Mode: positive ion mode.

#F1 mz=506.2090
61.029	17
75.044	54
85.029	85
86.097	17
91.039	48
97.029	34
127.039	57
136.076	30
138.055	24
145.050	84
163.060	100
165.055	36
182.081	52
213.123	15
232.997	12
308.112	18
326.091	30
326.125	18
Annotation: Best ion formula, uncertain: C18H36NO15+. RT = 0.4 min.
Peak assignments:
  m/z 61.029 C2H5O2+
  m/z 75.044 C3H7O2+
  m/z 85.029 C4H5O2+
  m/z 91.039 C3H7O3+
  m/z 97.029 C5H5O2+
  m/z 127.039 C6H7O3+
  m/z 145.050 C6H9O4+
  m/z 163.060 C6H11O5+
  m/z 165.055 C9H9O3+
  m/z 182.081 C9H12NO3+
  m/z 326.125 C15H20NO7+

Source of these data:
Source: Homo sapiens
Acquired on: Q Exactive
Study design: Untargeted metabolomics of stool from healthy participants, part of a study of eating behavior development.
Material: stool
Method: C18 RP-UHPLC, Q Exactive, positive mode
Extract: ethanol-water (9:1)
Clinical group: healthy
Study: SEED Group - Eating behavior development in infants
Keywords: Metabolomics
Repository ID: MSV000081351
